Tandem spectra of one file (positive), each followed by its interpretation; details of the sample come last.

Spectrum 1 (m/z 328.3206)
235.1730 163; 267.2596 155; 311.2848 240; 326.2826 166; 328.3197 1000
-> The ion is C20H42NO2+. A better scan would help confirm this. Observed at 442 s.

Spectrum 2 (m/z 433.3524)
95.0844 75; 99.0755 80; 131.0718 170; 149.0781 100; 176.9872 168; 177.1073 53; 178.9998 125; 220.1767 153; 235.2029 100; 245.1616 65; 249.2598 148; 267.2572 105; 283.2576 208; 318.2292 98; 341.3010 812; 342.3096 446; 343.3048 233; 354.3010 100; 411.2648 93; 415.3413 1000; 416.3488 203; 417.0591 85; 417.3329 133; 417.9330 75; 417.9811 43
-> Tentative composition C24H49O6+. A better scan would help confirm this. Much of the strong signal is not assigned to this ion. Observed at 444 s.

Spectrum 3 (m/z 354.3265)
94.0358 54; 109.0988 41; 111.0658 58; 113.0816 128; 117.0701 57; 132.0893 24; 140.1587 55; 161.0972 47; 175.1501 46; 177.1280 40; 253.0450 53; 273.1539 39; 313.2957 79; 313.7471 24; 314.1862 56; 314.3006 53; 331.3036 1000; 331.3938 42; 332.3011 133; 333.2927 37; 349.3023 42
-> By mass alone: 117.0701 C9H9+, 111.0658 C4H7N4+. No formula scored well. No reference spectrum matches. Observed at 445 s.

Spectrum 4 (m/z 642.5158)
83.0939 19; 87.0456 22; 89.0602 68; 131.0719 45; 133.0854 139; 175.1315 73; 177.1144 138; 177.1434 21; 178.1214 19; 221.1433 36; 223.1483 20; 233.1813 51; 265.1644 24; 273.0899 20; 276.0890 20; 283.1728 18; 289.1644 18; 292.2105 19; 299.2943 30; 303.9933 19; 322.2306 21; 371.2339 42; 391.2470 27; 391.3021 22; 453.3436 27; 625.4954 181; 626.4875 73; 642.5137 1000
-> Tentative composition C33H72NO10+. Observed at 447 s.
Assigned peaks: 89.0602 = C4H9O2+; 133.0854 = C6H13O3+; 175.1315 = C9H19O3+; 177.1144 = C11H15NO+•; 178.1214 = C11H16NO+; 223.1483 = C17H19+; 265.1644 = C12H25O6+; 283.1728 = C12H27O7+; 289.1644 = C14H25O6+; 292.2105 = C14H30NO5+; 299.2943 = C19H39O2+; 322.2306 = C23H30O+•; 453.3436 = C23H49O8+; 626.4875 = C32H68NO10+ (CH4 lost); 642.5137 = C33H72NO10+ (precursor)

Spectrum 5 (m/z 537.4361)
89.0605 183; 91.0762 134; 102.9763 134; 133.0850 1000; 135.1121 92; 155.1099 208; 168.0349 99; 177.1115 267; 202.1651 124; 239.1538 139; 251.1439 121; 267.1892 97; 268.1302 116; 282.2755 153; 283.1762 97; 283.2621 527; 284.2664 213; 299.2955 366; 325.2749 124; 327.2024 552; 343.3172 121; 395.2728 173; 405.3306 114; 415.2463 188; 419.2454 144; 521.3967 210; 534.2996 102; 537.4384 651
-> Tentative composition C29H61O8+. Observed at 450 s.
Structure candidates for C29H60O8 [M+H]+, most likely first: 0.08 CCCCCCCCCCCCCCCOCCOCCOCCOCCOCCOCCOCCO; 0.07 CCCCCCCCC(CCCCCC)OCCOCCOCCOCCOCCOCCOCCO; 0.04 CC(C)(C)OCCCCCCCCCCCCCOCCOCCOCCOCCOCCOCCO; 0.81 something else
Assigned peaks: 91.0762 = C4H11O2+; 283.1762 = C12H27O7+; 283.2621 = C18H35O2+; 299.2955 = C19H39O2+; 327.2024 = C14H31O8+; 537.4384 = C29H61O8+ (precursor)

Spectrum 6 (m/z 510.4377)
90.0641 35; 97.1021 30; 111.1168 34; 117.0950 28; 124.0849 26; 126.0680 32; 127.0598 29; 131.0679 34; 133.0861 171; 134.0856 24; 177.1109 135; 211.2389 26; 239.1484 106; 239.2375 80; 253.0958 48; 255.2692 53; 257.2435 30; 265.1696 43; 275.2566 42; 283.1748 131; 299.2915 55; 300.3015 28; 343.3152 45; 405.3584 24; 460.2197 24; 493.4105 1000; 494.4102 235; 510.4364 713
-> Tentatively CCCCCCCCCCCCCCCOCCOCCOCCOCCOCCOCCO or a related isomer (C27H56O7, [M+NH4]+). Likely class: Organooxygen compounds. Observed at 452 s.
Structure candidates for C27H56O7 [M+NH4]+, most likely first: 0.60 CCCCCCCCCCCCCCCOCCOCCOCCOCCOCCOCCO; 0.40 something else
Assigned peaks: 239.1484 = C10H23O6+; 239.2375 = C16H31O+; 255.2692 = C17H35O+; 275.2566 = C16H35O3+; 283.1748 = C12H27O7+; 493.4105 = C27H57O7+ (NH3 lost); 510.4364 = C27H60NO7+ (precursor)

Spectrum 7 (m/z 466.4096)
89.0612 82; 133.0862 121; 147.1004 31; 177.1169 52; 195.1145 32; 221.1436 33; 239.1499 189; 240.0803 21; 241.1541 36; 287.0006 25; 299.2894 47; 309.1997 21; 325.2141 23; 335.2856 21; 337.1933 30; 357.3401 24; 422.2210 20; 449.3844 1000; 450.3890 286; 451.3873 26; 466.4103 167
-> Tentative composition C25H56NO6+. This ion alone may not settle the call. Observed at 453 s.
Assigned peaks: 239.1499 = C10H23O6+; 449.3844 = C25H53O6+ (NH3 lost); 466.4103 = C25H56NO6+ (precursor)

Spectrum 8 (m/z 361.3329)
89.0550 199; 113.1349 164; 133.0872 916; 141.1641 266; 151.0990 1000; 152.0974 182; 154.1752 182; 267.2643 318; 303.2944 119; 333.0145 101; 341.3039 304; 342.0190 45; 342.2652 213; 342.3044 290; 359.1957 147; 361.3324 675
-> Ion C21H45O4+, likely [M+H]+ of C21H44O4; structure open. Much of the strong signal is not assigned to this ion. Observed at 454 s.

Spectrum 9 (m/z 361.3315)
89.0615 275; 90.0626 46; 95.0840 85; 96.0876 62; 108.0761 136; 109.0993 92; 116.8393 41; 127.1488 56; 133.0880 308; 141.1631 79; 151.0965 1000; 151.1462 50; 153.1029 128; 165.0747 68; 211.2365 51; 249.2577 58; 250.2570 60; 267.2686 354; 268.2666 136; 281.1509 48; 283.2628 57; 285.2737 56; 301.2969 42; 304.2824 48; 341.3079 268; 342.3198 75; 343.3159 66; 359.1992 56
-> Tentatively 2-[2-(2-pentadecoxyethoxy)ethoxy]ethanol, CCCCCCCCCCCCCCCOCCOCCOCCO or a related isomer (C21H44O4, [M+H]+). A better scan would help confirm this. Observed at 455 s.
Structure candidates for C21H44O4 [M+H]+, most likely first: 0.50 2-[2-(2-pentadecoxyethoxy)ethoxy]ethanol, CCCCCCCCCCCCCCCOCCOCCOCCO; 0.03 1-[2-[2-(2-heptoxyethoxy)ethoxy]ethoxy]octane, CCCCCCCCOCCOCCOCCOCCCCCCC; 0.03 2-[2-[2-(2-methyltetradecan-3-yloxy)ethoxy]ethoxy]ethanol, CCCCCCCCCCCC(OCCOCCOCCO)C(C)C; 0.44 something else
Assigned peaks: 127.1488 = C9H19+; 141.1631 = C10H21+; 151.0965 = C6H15O4+; 249.2577 = C18H33+; 267.2686 = C18H35O+ (C3H10O3 lost); 283.2628 = C18H35O2+ (C3H10O2 lost)

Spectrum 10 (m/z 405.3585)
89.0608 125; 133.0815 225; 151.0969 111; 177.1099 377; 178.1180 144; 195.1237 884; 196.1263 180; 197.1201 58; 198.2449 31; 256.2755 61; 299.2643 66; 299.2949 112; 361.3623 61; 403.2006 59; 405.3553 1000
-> Ion C23H49O5+, likely [M+H]+ of C23H48O5; structure open. A better scan would help confirm this. Observed at 455 s.
Structure candidates for C23H48O5 [M+H]+, most likely first: 0.25 2-[2-[2-(2-pentadecoxyethoxy)ethoxy]ethoxy]ethanol, CCCCCCCCCCCCCCCOCCOCCOCCOCCO; 0.03 1-[2-[2-[2-(2-heptoxyethoxy)ethoxy]ethoxy]ethoxy]octane, CCCCCCCCOCCOCCOCCOCCOCCCCCCC; 0.03 2-[2-[2-(4-tridecoxybutoxy)ethoxy]ethoxy]ethanol, CCCCCCCCCCCCCOCCCCOCCOCCOCCO; 0.69 something else
Assigned peaks: 151.0969 = C6H15O4+; 195.1237 = C8H19O5+; 299.2949 = C19H39O2+; 405.3553 = C23H49O5+ (precursor)

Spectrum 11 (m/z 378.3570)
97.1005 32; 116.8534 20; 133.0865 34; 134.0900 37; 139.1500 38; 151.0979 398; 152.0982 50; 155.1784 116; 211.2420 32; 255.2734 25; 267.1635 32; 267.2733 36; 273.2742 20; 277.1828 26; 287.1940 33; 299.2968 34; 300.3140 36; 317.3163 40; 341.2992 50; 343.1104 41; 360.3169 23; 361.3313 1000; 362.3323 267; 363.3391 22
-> Ion C21H48NO4+, likely [M+NH4]+ of C21H44O4; structure open. A better scan would help confirm this. Observed at 456 s.
Structure candidates for C21H44O4 [M+NH4]+, most likely first: 0.41 2-[2-(2-pentadecoxyethoxy)ethoxy]ethanol, CCCCCCCCCCCCCCCOCCOCCOCCO; 0.03 CCC(C)CCCCCCCCCCCOCCOCCOCCO (in silico); 0.56 something else
Assigned peaks: 155.1784 = C11H23+; 361.3313 = C21H45O4+ (NH3 lost)

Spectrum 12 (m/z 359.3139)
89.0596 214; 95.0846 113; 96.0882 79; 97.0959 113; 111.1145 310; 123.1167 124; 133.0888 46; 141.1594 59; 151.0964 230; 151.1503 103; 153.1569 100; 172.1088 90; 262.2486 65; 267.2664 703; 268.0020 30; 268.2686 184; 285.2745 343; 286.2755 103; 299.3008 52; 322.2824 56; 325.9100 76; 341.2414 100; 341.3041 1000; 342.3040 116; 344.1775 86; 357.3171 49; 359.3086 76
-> Tentatively the lipid MG 18:0 (C21H42O4, [M+H]+). A better scan would help confirm this. Observed at 457 s.
Assigned peaks: 95.0846 = C7H11+; 123.1167 = C9H15+; 151.0964 = C6H15O4+; 267.2664 = C18H35O+ (C3H8O3 lost); 341.3041 = C21H41O3+ (H2O lost)

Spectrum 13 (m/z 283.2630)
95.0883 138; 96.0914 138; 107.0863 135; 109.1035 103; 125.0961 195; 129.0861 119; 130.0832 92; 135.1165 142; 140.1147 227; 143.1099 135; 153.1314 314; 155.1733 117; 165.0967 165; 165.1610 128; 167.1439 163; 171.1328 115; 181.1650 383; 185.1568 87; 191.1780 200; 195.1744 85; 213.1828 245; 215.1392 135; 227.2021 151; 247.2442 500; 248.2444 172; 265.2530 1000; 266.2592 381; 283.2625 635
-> The ion is C18H35O2+. Observed at 457 s.

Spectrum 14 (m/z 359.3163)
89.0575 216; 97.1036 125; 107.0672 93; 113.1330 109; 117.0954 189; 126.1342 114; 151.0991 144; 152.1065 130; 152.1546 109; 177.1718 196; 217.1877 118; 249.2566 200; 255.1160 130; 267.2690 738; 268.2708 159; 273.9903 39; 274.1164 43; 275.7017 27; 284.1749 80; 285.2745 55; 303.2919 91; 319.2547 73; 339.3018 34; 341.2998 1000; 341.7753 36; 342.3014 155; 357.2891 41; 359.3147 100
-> Tentative composition C21H43O4+. Much of the strong signal is not assigned to this ion. Observed at 458 s.

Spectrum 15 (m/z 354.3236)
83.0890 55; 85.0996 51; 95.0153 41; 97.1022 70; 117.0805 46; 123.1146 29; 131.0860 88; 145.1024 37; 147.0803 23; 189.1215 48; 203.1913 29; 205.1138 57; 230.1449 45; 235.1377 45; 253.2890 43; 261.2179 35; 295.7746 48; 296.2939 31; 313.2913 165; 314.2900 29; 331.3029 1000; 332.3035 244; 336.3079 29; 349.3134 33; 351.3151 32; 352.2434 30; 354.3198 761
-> By mass alone: 131.0860 C10H11+, 97.1022 C7H13+. No formula scored well. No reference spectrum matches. Observed at 463 s.

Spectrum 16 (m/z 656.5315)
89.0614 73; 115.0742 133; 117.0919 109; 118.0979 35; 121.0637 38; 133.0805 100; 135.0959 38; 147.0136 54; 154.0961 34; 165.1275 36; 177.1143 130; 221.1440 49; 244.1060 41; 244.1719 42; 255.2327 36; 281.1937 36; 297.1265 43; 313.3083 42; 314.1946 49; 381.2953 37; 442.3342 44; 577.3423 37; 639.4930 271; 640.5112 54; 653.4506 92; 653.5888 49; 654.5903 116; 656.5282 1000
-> Tentative composition C34H74NO10+. Observed at 464 s.

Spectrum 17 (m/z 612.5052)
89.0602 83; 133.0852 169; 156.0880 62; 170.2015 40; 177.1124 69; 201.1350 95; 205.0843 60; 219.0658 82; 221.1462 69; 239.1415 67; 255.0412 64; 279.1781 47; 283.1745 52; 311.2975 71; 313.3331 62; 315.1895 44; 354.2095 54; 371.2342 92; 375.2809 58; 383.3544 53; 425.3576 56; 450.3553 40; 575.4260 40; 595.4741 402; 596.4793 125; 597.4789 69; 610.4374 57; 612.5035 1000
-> Tentative composition C32H70NO9+. Observed at 465 s.
Assigned peaks: 205.0843 = C12H13O3+; 239.1415 = C17H19O+; 279.1781 = C13H27O6+; 283.1745 = C12H27O7+; 595.4741 = C32H67O9+ (NH3 lost); 612.5035 = C32H70NO9+ (precursor)

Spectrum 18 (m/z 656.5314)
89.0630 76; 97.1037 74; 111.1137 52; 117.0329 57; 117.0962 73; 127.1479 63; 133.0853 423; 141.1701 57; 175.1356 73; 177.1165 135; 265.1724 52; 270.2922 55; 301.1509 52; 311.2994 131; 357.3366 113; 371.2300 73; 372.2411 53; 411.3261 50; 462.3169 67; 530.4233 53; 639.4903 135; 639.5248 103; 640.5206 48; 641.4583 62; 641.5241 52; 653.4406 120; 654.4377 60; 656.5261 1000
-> Ion C34H74NO10+, likely [M+NH4]+ of C34H70O10; structure open. Observed at 465 s.

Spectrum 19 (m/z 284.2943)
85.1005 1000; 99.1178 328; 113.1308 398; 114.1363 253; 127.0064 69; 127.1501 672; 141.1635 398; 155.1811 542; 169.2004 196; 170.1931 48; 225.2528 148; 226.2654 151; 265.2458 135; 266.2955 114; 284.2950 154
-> The ion is C18H38NO+. A better scan would help confirm this. Observed at 475 s.

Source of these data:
Species: Homo sapiens
Acquired on: maXis
Preparation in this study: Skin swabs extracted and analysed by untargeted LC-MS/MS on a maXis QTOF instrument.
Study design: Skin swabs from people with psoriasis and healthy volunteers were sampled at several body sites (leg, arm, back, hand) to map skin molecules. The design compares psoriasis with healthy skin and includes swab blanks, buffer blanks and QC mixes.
Clinical group: healthy
Material: skin swab
Data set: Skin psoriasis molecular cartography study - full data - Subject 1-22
Keywords: Skin, Psoriasis
Repository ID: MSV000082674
